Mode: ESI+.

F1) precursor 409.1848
	110.072 (4%)
	129.102 (2%)
	167.060 (9%) "C11H7N2+"
	185.071 (13%) "C11H9N2O+"
	195.053 (6%)
	213.065 (11%) "C12H9N2O2+"
	214.069 (2%)
	221.108 (2%)
	248.117 (9%) "C16H14N3+"
	249.129 (3%)
	266.128 (100%) "C16H16N3O+"
	267.130 (15%)
	268.130 (2%)
	294.121 (4%) "C17H16N3O2+"
Interpretation: Tentatively CC(C)C(NC(=O)c1cc2c(cn1)[nH]c1ccccc12)C(=O)N1CCCC1C(=O)O or a related isomer (C22H24N4O4, [M+H]+). tR 5.5 min.
Chance of each structure for C22H24N4O4 [M+H]+: CC(C)C(NC(=O)c1cc2c(cn1)[nH]c1ccccc12)C(=O)N1CCCC1C(=O)O (0.61) | not listed (0.39)

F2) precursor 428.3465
	84.081 (47%) "C5H10N+"
	105.070 (13%) "C8H9+"
	129.102 (78%) "C6H13N2O+"
	130.086 (100%) "C6H12NO2+"
	133.064 (76%) "C9H9O+"
	141.102 (24%) "C7H13N2O+"
	147.112 (81%) "C6H15N2O2+"
	156.082 (10%) "C11H10N+"
	169.099 (12%) "C13H13+"
	186.122 (27%) "C8H16N3O2+"
	187.106 (15%) "C8H15N2O3+"
	204.134 (61%) "C8H18N3O3+"
	205.135 (13%)
	225.222 (10%) "C15H29O+"
	254.245 (10%) "C16H32NO+"
	285.240 (13%) "C17H33O3+"
	308.292 (12%) "C20H38NO+"
	428.347 (76%) "C23H46N3O4+ (precursor)"
Interpretation: Ion formula probably C23H46N3O4+. tR 5.8 min.
Chance of each structure for C23H45N3O4 [M+H]+: CCCCCCCCCCCCCC(=O)NC(C)C(=O)NC(CCCCN)C(=O)O (0.11) | CC(C)CCCCCCCCCCCC(=O)NCC(=O)NC(CCCCN)C(=O)O (in silico) (0.05) | CCCCCCCCCCCC(=O)NC(C(=O)NC(CCCCN)C(=O)O)C(C)C (in silico) (0.03) | CCC(C)CCCCCCCCCCC(=O)NCC(=O)NC(CCCCN)C(=O)O (in silico) (0.03) | not listed (0.78)

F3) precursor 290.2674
	80.947 (9%)
	86.099 (7%)
	89.073 (7%)
	110.066 (10%)
	115.961 (10%)
	149.105 (7%)
	153.031 (7%)
	172.078 (8%)
	175.156 (8%)
	188.073 (7%)
	217.144 (8%)
	228.235 (8%)
	233.144 (7%)
	242.248 (100%) "C15H32NO+"
	243.247 (11%)
	272.255 (10%)
	288.303 (9%)
	290.269 (26%) "C16H36NO3+ (precursor)"
Interpretation: Ion formula probably C16H36NO3+. A better scan would help confirm this. tR 5.4 min.

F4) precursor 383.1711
	72.943 (15%)
	84.083 (26%)
	110.072 (40%) "C5H8N3+"
	125.039 (15%)
	130.069 (22%)
	167.057 (38%)
	175.122 (16%) "C11H15N2+"
	185.071 (38%) "C11H9N2O+"
	195.051 (15%) "C7H7N4O3+"
	202.113 (19%)
	212.081 (24%) "C12H10N3O+"
	213.063 (29%) "C7H9N4O4+"
	217.116 (17%) "C9H17N2O4+"
	222.125 (15%) "C11H16N3O2+"
	251.151 (16%)
	268.130 (27%)
	271.082 (15%) "C13H11N4O3+"
	280.143 (100%) "C17H18N3O+"
Interpretation: Tentatively CC(NC(=O)C(NC(=O)c1cc2c(cn1)[nH]c1ccccc12)C(C)C)C(=O)O or a related isomer (C20H22N4O4, [M+H]+). A better scan would help confirm this. tR 5.5 min.
Chance of each structure for C20H22N4O4 [M+H]+: CC(NC(=O)C(NC(=O)c1cc2c(cn1)[nH]c1ccccc12)C(C)C)C(=O)O (0.56) | not listed (0.44)

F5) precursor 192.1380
	91.055 (59%) "C7H7+"
	92.058 (11%)
	93.070 (12%) "C7H9+"
	107.050 (25%) "C7H7O+"
	108.081 (13%) "C7H10N+"
	109.927 (11%)
	114.092 (12%) "C6H12NO+"
	116.004 (11%)
	118.063 (19%)
	119.049 (100%) "C8H7O+"
	134.101 (11%)
	135.046 (44%)
	140.985 (11%)
	148.121 (10%)
	149.085 (11%)
	150.933 (10%)
	185.045 (11%)
	192.135 (15%)
Interpretation: Ion C12H18NO+, likely [M+H]+ of C12H17NO; structure open. tR 5.9 min.
Chance of each structure for C12H17NO [M+H]+: DEET, CCN(CC)C(=O)c1cccc(C)c1 (0.26) | not listed (0.74)

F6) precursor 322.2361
	96.082 (35%) "C6H10N+"
	105.070 (49%) "C8H9+"
	107.050 (19%) "C7H7O+"
	109.064 (22%) "C7H9O+"
	138.066 (19%)
	150.092 (23%) "C9H12NO+"
	152.071 (75%) "C8H10NO2+"
	168.105 (37%)
	197.151 (68%)
	251.162 (26%) "C15H23O3+"
	260.229 (23%)
	275.198 (34%) "C18H27O2+"
	276.230 (17%) "C18H30NO+"
	279.228 (20%)
	304.224 (100%) "C19H30NO2+"
	305.230 (37%)
	320.234 (31%)
	322.235 (40%) "C19H32NO3+ (precursor)"
Interpretation: Ion formula probably C19H32NO3+. tR 5.4 min.

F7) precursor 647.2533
	176.991 (47%) "C3H7NaO5P+"
	195.003 (28%)
	251.032 (15%)
	256.959 (43%)
	269.038 (43%)
	274.969 (10%)
	299.258 (74%) "C18H35O3+"
	300.261 (24%)
	330.993 (39%)
	349.006 (99%)
	401.207 (17%) "C18H35NaO6P+"
	423.044 (14%)
	493.250 (34%)
	494.253 (12%)
	555.214 (9%)
	629.249 (10%) "C24H48NaO13P2+"
	630.251 (10%)
	647.256 (100%) "C24H50NaO14P2+ (precursor)"
Interpretation: Ion C24H50NaO14P2+, likely [M+Na]+ of C24H50O14P2; structure open. tR 5.7 min.
Chance of each structure for C24H50O14P2 [M+Na]+: CCC(C)CCCCCCCCCCC(=O)OCC(O)COP(=O)(O)OCC(O)COP(=O)(O)OCC(O)CO (in silico) (0.07) | CCCCCCCCCCCCCCC(=O)OCC(O)COP(=O)(O)OCC(O)COP(=O)(O)OCC(O)CO (in silico) (0.03) | not listed (0.90)

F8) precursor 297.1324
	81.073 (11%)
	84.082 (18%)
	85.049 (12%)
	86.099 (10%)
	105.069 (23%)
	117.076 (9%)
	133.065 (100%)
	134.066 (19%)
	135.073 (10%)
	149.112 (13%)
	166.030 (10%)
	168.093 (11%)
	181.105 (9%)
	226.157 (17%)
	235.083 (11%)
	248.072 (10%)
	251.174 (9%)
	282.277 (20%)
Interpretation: Fragments with one fitting formula: 84.082 C5H10N+. Possible markers: 84.082 (lysine or pipecolate immonium). tR 5.6 min.

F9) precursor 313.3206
	86.097 (66%) "C5H12N+"
	87.099 (8%)
	87.114 (7%)
	95.085 (9%) "C7H11+"
	109.100 (8%) "C8H13+"
	110.068 (8%)
	123.116 (7%) "C9H15+"
	133.095 (7%)
	145.103 (13%)
	156.077 (7%)
	167.059 (19%)
	185.069 (17%)
	211.114 (8%)
	211.210 (8%)
	228.232 (22%) "C14H30NO+"
	296.293 (92%) "C19H38NO+"
	297.298 (24%)
	313.321 (100%) "C19H41N2O+ (precursor)"
Interpretation: Ion C19H41N2O+, likely [M+H]+ of C19H40N2O; structure open. tR 5.9 min.
Chance of each structure for C19H40N2O [M+H]+: N-(3-aminopropyl)hexadecanamide, CCCCCCCCCCCCCCCC(=O)NCCCN (0.12) | N-(5-aminopentyl)tetradecanamide, CCCCCCCCCCCCCC(=O)NCCCCCN (in silico) (0.04) | not listed (0.84)

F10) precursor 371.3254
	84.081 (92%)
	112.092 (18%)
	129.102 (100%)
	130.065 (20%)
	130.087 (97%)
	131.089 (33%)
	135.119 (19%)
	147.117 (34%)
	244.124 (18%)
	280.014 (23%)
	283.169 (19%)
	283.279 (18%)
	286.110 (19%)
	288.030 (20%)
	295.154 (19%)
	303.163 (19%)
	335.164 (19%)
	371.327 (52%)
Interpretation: The ion is C21H43N2O3+. tR 6.0 min.

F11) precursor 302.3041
	69.065 (3%)
	84.080 (3%) "C5H10N+"
	88.076 (8%) "C4H10NO+"
	102.093 (4%) "C5H12NO+"
	105.074 (3%)
	106.086 (14%) "C4H12NO2+"
	115.077 (2%) "C6H11O2+"
	144.080 (2%)
	147.092 (3%)
	151.087 (3%)
	211.119 (3%)
	213.085 (3%)
	223.150 (3%)
	259.286 (3%)
	284.293 (21%) "C18H38NO+"
	285.186 (3%)
	285.298 (4%)
	302.305 (100%) "C18H40NO2+ (precursor)"
Interpretation: Ion formula probably C18H40NO2+. tR 6.0 min.
Chance of each structure for C18H36O2 [M+NH4]+: stearic acid, CCCCCCCCCCCCCCCCCC(=O)O (0.26) | not listed (0.74)

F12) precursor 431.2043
	93.043 (4%)
	105.033 (5%) "C7H5O+"
	105.068 (7%)
	110.071 (7%)
	112.044 (4%)
	120.089 (4%)
	123.079 (7%) "C8H11O+"
	133.064 (100%) "C9H9O+"
	134.067 (21%)
	144.049 (6%)
	175.121 (8%)
	183.090 (5%)
	185.021 (5%)
	231.102 (6%) "C14H15O3+"
	239.838 (5%)
	297.133 (10%) "C15H21O6+"
	326.692 (5%)
	426.703 (6%)
Interpretation: Ion formula probably C24H31O7+. A better scan would help confirm this. tR 5.6 min.

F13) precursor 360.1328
	140.050 (8%) "C10H6N+"
	167.060 (97%) "C11H7N2+ (piece *c1nccc2c1[nH]c1ccccc12)"
	168.063 (9%)
	169.074 (8%) "C11H9N2+ (piece *c1nccc2c1[nH]c1ccccc12)"
	185.071 (100%) "C11H9N2O+"
	186.073 (13%)
	194.070 (5%) "C12H8N3+"
	195.056 (24%) "C12H7N2O+ (piece *C(=O)c1nccc2c1[nH]c1ccccc12)"
	213.065 (27%) "C12H9N2O2+"
	214.069 (3%)
	223.072 (13%)
	296.116 (12%) "C20H14N3+"
	297.115 (3%)
	298.132 (4%) "C20H16N3+"
	314.128 (69%) "C20H16N3O+"
	315.130 (14%)
	360.132 (10%) "C21H18N3O3+ (precursor)"
Interpretation: Likely O=C(NC(Cc1ccccc1)C(=O)O)c1nccc2c1[nH]c1ccccc12 (C21H17N3O3, [M+H]+). Class: Carboxylic acids and derivatives. tR 6.0 min.
Chance of each structure for C21H17N3O3 [M+H]+: O=C(NC(Cc1ccccc1)C(=O)O)c1nccc2c1[nH]c1ccccc12 (0.73) | O=C(NC(Cc1ccccc1)C(=O)O)c1cc2c(cn1)[nH]c1ccccc12 (0.06) | not listed (0.21)

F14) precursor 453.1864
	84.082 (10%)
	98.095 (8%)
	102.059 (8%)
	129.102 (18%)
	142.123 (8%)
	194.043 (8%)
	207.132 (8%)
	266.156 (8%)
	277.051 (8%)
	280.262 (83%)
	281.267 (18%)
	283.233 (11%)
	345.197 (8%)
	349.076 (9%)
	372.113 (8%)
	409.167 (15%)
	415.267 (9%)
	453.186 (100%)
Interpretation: Fragments with one fitting formula: 98.095 C6H12N+, 84.082 C5H10N+. tR 5.8 min.

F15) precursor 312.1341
	140.049 (6%) "C10H6N+"
	167.061 (90%) "C11H7N2+"
	168.063 (10%)
	181.076 (5%) "C12H9N2+"
	185.071 (100%) "C11H9N2O+"
	186.073 (11%)
	194.071 (5%) "C12H8N3+"
	195.055 (15%) "C12H7N2O+"
	196.057 (2%)
	213.065 (25%) "C12H9N2O2+"
	214.070 (3%)
	248.118 (20%) "C16H14N3+"
	249.119 (3%)
	266.129 (53%) "C16H16N3O+"
	267.132 (10%)
	312.134 (3%) "C17H18N3O3+ (precursor)"
Interpretation: Tentatively CC(C)C(NC(=O)c1cc2c(cn1)[nH]c1ccccc12)C(=O)O (C17H17N3O3, [M+H]+). tR 5.7 min.
Chance of each structure for C17H17N3O3 [M+H]+: CC(C)C(NC(=O)c1cc2c(cn1)[nH]c1ccccc12)C(=O)O (0.58) | CC(C)C(NC(=O)c1nccc2c1[nH]c1ccccc12)C(=O)O (in silico) (0.05) | not listed (0.37)

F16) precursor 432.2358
	107.086 (25%) "C8H11+"
	115.054 (8%) "C9H7+"
	119.085 (100%) "C9H11+"
	121.086 (9%) "C5H13O3+"
	125.044 (9%) "C3H9O5+"
	129.101 (11%)
	135.081 (39%) "C9H11O+"
	148.058 (8%)
	157.135 (9%)
	195.078 (8%) "C14H11O+"
	197.159 (8%)
	200.880 (10%)
	222.112 (8%) "C12H16NO3+"
	226.153 (8%)
	234.093 (8%) "C16H12NO+"
	258.153 (8%)
	290.138 (8%) "C16H20NO4+"
	325.129 (8%)
Interpretation: Ion formula probably C24H34NO6+. tR 5.9 min.

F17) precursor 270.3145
	79.922 (4%)
	98.975 (6%)
	106.072 (3%)
	109.105 (3%)
	110.074 (4%)
	131.924 (3%)
	133.971 (3%)
	135.116 (4%)
	147.082 (3%)
	149.134 (3%)
	156.174 (6%) "C10H22N+"
	158.190 (20%) "C10H24N+"
	167.061 (3%)
	186.220 (36%) "C12H28N+"
	187.221 (3%)
	212.081 (4%)
	225.042 (3%)
	270.314 (100%) "C18H40N+ (precursor)"
Interpretation: Ion formula probably C18H40N+. Class: Organonitrogen compounds. tR 6.2 min.

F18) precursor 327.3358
	84.083 (8%)
	86.098 (89%) "C5H12N+"
	94.073 (8%)
	103.124 (11%) "C5H15N2+"
	109.099 (9%)
	123.119 (20%) "C9H15+"
	167.061 (26%)
	185.071 (27%)
	195.058 (9%)
	207.208 (11%)
	213.064 (8%)
	225.220 (9%) "C15H29O+"
	242.250 (18%) "C15H32NO+"
	243.253 (8%)
	257.202 (8%)
	310.310 (94%) "C20H40NO+"
	311.312 (23%)
	327.335 (100%) "C20H43N2O+ (precursor)"
Interpretation: Ion C20H43N2O+, likely [M+H]+ of C20H42N2O; structure open. tR 6.1 min.

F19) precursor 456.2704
	84.079 (14%) "C5H10N+"
	98.984 (51%) "H4O4P+"
	110.076 (16%)
	117.055 (100%) "C5H9O3+"
	118.057 (12%)
	129.103 (20%)
	149.131 (13%) "C11H17+"
	155.009 (76%) "C3H8O5P+"
	173.016 (14%)
	177.128 (12%) "C12H17O+"
	197.020 (36%) "C5H10O6P+"
	223.205 (19%) "C15H27O+"
	266.247 (26%) "C17H32NO+"
	284.258 (21%) "C17H34NO2+"
	297.240 (20%) "C18H33O3+"
	298.239 (15%) "C17H32NO3+"
	315.250 (36%) "C18H35O4+"
	316.253 (24%)
Interpretation: A weak lead: LPE 15:0;O, C20H42NO8P, [M+H]+. A better scan would help confirm this. tR 5.5 min.

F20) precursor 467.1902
	110.071 (8%) "C5H8N3+"
	117.058 (8%)
	129.103 (9%) "C6H13N2O+"
	136.085 (12%)
	167.056 (8%)
	185.071 (13%) "C11H9N2O+"
	221.103 (7%)
	225.065 (9%) "C13H9N2O2+"
	236.081 (14%) "C14H10N3O+"
	278.128 (17%) "C17H16N3O+"
	296.137 (8%)
	306.121 (72%)
	310.121 (9%)
	324.133 (100%) "C18H18N3O3+"
	325.138 (20%)
	326.143 (8%)
	354.201 (7%)
	414.183 (9%)
Interpretation: Ion C24H27N4O6+, likely [M+H]+ of C24H26N4O6; structure open. A better scan would help confirm this. tR 5.5 min.
Chance of each structure for C24H26N4O6 [M+H]+: CC(C)CC(NC(=O)c1nc(C(=O)O)cc2c1[nH]c1ccccc12)C(=O)N1CCCC1C(=O)O (in silico) (0.11) | not listed (0.89)

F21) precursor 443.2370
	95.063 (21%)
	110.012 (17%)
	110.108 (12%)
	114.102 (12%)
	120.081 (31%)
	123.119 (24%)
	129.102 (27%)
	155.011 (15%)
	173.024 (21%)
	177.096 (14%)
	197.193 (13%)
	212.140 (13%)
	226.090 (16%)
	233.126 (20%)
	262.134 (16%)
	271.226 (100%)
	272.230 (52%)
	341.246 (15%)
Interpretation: Candidate ion formulas, none certain: C25H35N2O3S+ (score 0.09, explains 86%). tR 5.6 min.

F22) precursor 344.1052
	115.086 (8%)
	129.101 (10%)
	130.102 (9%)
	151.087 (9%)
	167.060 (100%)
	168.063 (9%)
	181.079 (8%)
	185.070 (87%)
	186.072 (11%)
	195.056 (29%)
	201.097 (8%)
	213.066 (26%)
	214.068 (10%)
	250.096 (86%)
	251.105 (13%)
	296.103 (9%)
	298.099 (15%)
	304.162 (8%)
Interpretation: Losses from the precursor: CH2O2 to 298.099. Fragments with one fitting formula: 115.086 C5H11N2O+. tR 5.6 min.

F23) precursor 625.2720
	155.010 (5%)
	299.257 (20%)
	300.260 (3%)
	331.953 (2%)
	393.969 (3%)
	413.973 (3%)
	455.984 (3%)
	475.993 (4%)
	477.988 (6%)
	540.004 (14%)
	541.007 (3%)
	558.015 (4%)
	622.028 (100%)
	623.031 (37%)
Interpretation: Ion formula probably C24H51O14P2+. A better scan would help confirm this. Much of the strong signal is not assigned to this ion. tR 5.8 min.

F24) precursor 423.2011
	167.059 (12%) "C11H7N2+"
	169.092 (2%)
	185.071 (19%) "C11H9N2O+"
	185.109 (2%)
	195.054 (9%) "C12H7N2O+"
	213.065 (17%) "C12H9N2O2+"
	214.068 (3%)
	224.077 (3%)
	262.135 (5%) "C17H16N3+"
	280.144 (100%) "C17H18N3O+"
	281.147 (17%)
	282.148 (3%)
	285.243 (3%)
	303.185 (2%)
	308.138 (4%)
	309.137 (3%)
	331.208 (2%)
Interpretation: Tentatively CC(C)CC(NC(=O)c1cc2c(cn1)[nH]c1ccccc12)C(=O)N1CCCC1C(=O)O or a related isomer (C23H26N4O4, [M+H]+). tR 5.8 min.
Chance of each structure for C23H26N4O4 [M+H]+: CC(C)CC(NC(=O)c1cc2c(cn1)[nH]c1ccccc12)C(=O)N1CCCC1C(=O)O (0.65) | CCC(C)C(NC(=O)c1cc2c(cn1)[nH]c1ccccc12)C(=O)N1CCCC1C(=O)O (0.06) | not listed (0.29)

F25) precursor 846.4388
	79.054 (2%)
	119.085 (61%) "C9H11+"
	120.087 (5%)
	129.055 (6%) "C6H9O3+"
	134.069 (4%)
	135.081 (38%) "C9H11O+"
	136.083 (4%)
	147.065 (5%) "C6H11O4+"
	281.136 (15%) "C15H21O5+"
	282.141 (4%)
	397.200 (3%)
	415.210 (65%)
	416.213 (18%)
	417.216 (4%)
	429.353 (3%)
	437.192 (100%)
	438.192 (4%)
	453.156 (3%)
Interpretation: Ion formula probably C48H64NO12+. This ion alone may not settle the call. tR 5.9 min.

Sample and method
Source given for the study: environmental samples
Mass spectrometer: maXis
Study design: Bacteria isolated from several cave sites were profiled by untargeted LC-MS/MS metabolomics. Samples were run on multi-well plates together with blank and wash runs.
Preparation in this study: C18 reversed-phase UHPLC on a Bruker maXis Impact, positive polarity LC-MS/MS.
Setting: cave
Material: bacterial isolate
Study: Cave Bacteria Metabolic Profiling
